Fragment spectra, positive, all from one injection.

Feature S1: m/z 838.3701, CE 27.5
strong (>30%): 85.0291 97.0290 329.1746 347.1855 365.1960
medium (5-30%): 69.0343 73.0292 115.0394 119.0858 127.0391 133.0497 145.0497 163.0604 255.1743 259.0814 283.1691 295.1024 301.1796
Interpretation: Small ions: 145.0497 C6H9O4+, 133.0497 C5H9O4+, 97.0290 C5H5O2+.

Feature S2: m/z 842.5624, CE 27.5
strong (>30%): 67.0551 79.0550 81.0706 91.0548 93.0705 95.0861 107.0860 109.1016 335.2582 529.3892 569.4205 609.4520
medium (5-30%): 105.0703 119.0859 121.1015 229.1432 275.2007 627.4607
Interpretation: Small ions: 107.0860 C8H11+, 95.0861 C7H11+, 93.0705 C7H9+.

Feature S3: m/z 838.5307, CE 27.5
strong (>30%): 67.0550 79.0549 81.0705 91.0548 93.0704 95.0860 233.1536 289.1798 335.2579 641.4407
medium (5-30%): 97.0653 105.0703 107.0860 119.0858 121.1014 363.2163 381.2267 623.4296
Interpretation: Small ions: 95.0860 C7H11+, 93.0704 C7H9+, 91.0548 C7H7+. Commonly read as 91.0548 (benzyl or tropylium), though other structures fit.

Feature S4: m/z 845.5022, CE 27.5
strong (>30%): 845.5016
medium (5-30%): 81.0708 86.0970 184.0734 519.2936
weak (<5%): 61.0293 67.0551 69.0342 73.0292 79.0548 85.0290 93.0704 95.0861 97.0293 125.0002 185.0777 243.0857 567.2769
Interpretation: Small ions: 86.0970 C5H12N+, 85.0290 C4H5O2+, 79.0548 C6H7+.

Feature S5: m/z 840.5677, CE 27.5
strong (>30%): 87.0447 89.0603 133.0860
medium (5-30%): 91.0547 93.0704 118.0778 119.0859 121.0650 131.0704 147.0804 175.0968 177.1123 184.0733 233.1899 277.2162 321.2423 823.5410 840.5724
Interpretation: Main product ions: 177.1123 C8H17O4+, 133.0860 C6H13O3+, 89.0603 C4H9O2+, 87.0447 C4H7O2+. Ion C42H82NO15+, likely [M+NH4]+ of C42H78O15; structure open. Estimated probability 0.73.
Chance of each structure for C42H78O15 [M+NH4]+: Triton X-100.14, CC(C)(C)CC(C)(C)c1ccc(OCCOCCOCCOCCOCCOCCOCCOCCOCCOCCOCCOCCOCCOCCO)cc1 (30%); CCCCCCCCc1ccc(OCCOCCOCCOCCOCCOCCOCCOCCOCCOCCOCCOCCOCCOCCO)cc1 (15%); other (55%)

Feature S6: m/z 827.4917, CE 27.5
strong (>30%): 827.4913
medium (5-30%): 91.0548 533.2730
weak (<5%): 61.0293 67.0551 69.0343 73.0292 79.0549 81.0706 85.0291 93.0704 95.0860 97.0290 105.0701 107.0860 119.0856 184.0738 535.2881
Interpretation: Small ions: 97.0290 C5H5O2+, 93.0704 C7H9+, 91.0548 C7H7+. Commonly read as 91.0548 (benzyl or tropylium), though other structures fit.

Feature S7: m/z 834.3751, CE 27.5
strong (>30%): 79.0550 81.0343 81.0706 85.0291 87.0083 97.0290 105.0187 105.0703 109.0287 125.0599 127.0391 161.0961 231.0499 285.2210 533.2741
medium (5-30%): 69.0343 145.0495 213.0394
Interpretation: Fragments: 285.2210 C20H29O+, 127.0391 C6H7O3+, 85.0291 C4H5O2+. Ion C38H60NO19+, likely [M+NH4]+ of C38H56O19; structure open. Estimated probability 0.88.

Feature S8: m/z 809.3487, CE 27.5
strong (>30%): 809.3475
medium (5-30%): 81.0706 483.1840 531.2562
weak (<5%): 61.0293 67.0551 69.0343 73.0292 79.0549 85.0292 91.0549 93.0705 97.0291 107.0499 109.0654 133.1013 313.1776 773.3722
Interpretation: Precursor loses HCl to 773.3722. Small ions: 109.0654 C7H9O+, 97.0291 C5H5O2+, 93.0705 C7H9+.

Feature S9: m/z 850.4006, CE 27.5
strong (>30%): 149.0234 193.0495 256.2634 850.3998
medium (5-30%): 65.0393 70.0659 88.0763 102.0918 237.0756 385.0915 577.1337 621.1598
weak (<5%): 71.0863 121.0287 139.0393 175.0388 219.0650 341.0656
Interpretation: Small ions: 102.0918 C5H12NO+, 88.0763 C4H10NO+.

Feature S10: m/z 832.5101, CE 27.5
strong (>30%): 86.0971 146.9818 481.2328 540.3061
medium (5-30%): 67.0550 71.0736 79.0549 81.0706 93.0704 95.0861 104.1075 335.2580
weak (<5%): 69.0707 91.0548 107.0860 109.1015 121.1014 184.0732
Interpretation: Small ions: 104.1075 C5H14NO+, 95.0861 C7H11+, 86.0971 C5H12N+. Commonly read as 104.1075 (choline), though other structures fit.

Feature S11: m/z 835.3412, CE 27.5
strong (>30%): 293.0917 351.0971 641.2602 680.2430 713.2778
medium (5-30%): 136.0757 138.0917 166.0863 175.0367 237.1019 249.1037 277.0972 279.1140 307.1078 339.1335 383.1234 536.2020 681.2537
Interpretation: Fragment formulas: 351.0971 C19H15N2O5+, 293.0917 C17H13N2O3+, 166.0863 C9H12NO2+. Ion C42H51N4O14+, likely [M+H]+ of C42H50N4O14; structure open. Likely class: Tetrapyrroles and derivatives. Estimated probability 0.81.

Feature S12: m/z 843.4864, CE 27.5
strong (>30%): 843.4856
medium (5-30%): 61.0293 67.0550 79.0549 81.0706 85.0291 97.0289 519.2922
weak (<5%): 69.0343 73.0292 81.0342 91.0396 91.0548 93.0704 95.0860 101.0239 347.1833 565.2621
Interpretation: Small ions: 97.0289 C5H5O2+, 93.0704 C7H9+, 85.0291 C4H5O2+.

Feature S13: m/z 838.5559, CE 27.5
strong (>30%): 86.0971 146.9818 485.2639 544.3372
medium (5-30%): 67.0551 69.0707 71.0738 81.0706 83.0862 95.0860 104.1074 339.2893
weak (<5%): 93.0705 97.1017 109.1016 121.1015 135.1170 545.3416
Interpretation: Small ions: 95.0860 C7H11+, 86.0971 C5H12N+, 83.0862 C6H11+.

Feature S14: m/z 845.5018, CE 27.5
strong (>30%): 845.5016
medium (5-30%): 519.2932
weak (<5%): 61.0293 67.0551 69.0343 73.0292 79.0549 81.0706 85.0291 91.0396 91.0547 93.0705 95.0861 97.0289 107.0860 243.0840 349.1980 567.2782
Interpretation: Small ions: 97.0289 C5H5O2+, 93.0705 C7H9+, 91.0396 C3H7O3+.

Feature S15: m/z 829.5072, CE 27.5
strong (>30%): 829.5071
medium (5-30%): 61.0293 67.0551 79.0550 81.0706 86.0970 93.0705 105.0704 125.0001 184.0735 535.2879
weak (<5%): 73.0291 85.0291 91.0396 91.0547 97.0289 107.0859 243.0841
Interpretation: Small ions: 105.0704 C8H9+, 93.0705 C7H9+, 86.0970 C5H12N+.

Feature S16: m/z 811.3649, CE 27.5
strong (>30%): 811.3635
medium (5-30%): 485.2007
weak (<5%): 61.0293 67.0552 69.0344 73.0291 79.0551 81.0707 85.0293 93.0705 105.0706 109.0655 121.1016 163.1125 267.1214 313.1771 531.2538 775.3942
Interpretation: Small ions: 121.1016 C9H13+, 109.0655 C7H9O+, 93.0705 C7H9+.

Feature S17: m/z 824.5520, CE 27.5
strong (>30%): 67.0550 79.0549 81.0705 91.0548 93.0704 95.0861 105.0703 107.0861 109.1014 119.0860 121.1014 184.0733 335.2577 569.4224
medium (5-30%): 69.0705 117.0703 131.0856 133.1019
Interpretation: Small ions: 95.0861 C7H11+, 93.0704 C7H9+, 91.0548 C7H7+. Commonly read as 91.0548 (benzyl or tropylium), though other structures fit.

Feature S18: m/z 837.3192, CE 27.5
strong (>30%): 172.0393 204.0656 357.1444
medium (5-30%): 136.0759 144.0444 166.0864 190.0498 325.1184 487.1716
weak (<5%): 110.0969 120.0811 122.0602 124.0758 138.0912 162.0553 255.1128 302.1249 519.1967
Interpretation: Fragment formulas: 204.0656 C11H10NO3+, 172.0393 C10H6NO2+. Ion C41H49N4O15+, likely [M+H]+ of C41H48N4O15; structure open. Estimated probability 0.72.

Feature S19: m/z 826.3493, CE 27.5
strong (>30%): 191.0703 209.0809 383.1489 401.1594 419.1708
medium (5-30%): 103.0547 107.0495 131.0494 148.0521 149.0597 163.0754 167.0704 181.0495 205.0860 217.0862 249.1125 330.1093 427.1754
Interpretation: Peaks explained: 401.1594 C22H25O7+, 383.1489 C22H23O6+, 209.0809 C11H13O4+, 191.0703 C11H11O3+. Ion C39H56NO18+, likely [M+NH4]+ of C39H52O18; structure open. Estimated probability 0.89.

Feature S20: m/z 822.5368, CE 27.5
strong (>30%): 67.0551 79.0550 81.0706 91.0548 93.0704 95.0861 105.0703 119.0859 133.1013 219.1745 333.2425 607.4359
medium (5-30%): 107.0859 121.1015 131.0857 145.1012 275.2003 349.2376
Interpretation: Small ions: 105.0703 C8H9+, 93.0704 C7H9+, 91.0548 C7H7+. Commonly read as 91.0548 (benzyl or tropylium), though other structures fit.

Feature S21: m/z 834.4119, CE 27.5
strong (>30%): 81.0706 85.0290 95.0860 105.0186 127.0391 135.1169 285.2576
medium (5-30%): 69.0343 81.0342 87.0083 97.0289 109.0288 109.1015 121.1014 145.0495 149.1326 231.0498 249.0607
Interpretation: Fragment formulas: 285.2576 C21H33+, 127.0391 C6H7O3+, 85.0290 C4H5O2+. Ion C39H64NO18+, likely [M+NH4]+ of C39H60O18; structure open. Likely class: Steroids and steroid derivatives. Estimated probability 0.75.

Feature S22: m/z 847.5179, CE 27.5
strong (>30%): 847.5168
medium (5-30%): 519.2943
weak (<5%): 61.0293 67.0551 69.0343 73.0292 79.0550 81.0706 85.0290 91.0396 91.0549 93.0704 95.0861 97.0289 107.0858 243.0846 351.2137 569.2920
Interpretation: Assigned ions: 519.2943 C27H44NaO8+, 85.0290 C4H5O2+, 81.0706 C6H9+, 67.0551 C5H7+. Ion C45H76NaO13+, likely [M+Na]+ of C45H76O13; structure open. Estimated probability 0.76.

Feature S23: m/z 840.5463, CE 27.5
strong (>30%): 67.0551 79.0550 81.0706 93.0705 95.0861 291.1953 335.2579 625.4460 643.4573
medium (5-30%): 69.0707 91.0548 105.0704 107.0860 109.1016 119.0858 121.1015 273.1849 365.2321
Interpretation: Small ions: 95.0861 C7H11+, 93.0705 C7H9+, 91.0548 C7H7+. Commonly read as 91.0548 (benzyl or tropylium), though other structures fit.

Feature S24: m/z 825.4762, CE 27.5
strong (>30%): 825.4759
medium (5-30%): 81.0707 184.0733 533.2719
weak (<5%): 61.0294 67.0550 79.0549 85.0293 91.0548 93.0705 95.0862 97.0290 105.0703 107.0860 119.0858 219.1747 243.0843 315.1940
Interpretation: Small ions: 105.0703 C8H9+, 93.0705 C7H9+, 91.0548 C7H7+. Commonly read as 91.0548 (benzyl or tropylium), though other structures fit.

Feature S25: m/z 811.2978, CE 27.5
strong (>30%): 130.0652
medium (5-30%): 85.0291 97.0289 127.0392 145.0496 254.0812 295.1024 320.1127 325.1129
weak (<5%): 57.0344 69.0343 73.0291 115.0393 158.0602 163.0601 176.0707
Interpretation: Main product ions: 320.1127 C16H18NO6+, 130.0652 C9H8N+. Best ion formula, uncertain: C33H51N2O21+. Estimated probability 0.51.

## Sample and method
Source given for the study: Sagittaria trifolia
MS platform: Q Exactive
Dataset: Reference metabolome of Sagittaria trifolia, several tissues, redundant spectra removed
